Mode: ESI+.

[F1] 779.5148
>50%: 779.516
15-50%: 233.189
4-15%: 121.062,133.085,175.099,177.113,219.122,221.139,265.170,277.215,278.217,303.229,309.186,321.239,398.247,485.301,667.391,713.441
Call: Best ion formula, uncertain: C40H75O14+. Estimated probability 0.66. tR 5.3 min.
Candidates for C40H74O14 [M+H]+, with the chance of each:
  CCCCCCCCc1ccc(OCCOCCOCCOCCOCCOCCOCCOCCOCCOCCOCCOCCOCCO)cc1, p=18%
  Triton X-100.13, CC(C)(C)CC(C)(C)c1ccc(OCCOCCOCCOCCOCCOCCOCCOCCOCCOCCOCCOCCOCCO)cc1, p=10%
  something else, p=72%

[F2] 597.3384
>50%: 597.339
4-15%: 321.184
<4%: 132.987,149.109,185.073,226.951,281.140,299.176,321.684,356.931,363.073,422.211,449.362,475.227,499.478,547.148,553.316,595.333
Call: Composition C30H54KO9+; not identified further. This ion alone may not settle the call. tR 5.5 min.

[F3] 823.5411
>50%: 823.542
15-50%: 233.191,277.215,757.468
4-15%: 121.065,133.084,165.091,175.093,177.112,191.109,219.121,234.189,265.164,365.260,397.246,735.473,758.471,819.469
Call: Best ion formula, uncertain: C42H79O15+. Estimated probability 0.57. tR 5.3 min.
Candidates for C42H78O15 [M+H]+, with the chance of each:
  CCCCCCCCc1ccc(OCCOCCOCCOCCOCCOCCOCCOCCOCCOCCOCCOCCOCCOCCO)cc1, p=17%
  Triton X-100.14, CC(C)(C)CC(C)(C)c1ccc(OCCOCCOCCOCCOCCOCCOCCOCCOCCOCCOCCOCCOCCOCCO)cc1, p=14%
  something else, p=69%

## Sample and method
Organism: Cyanobacteria
MS platform: maXis
Preparation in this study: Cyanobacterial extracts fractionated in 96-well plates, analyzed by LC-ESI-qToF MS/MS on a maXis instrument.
Run details: method: LC-ESI-qToF MS/MS, maXis
Project: Cyanobacteria
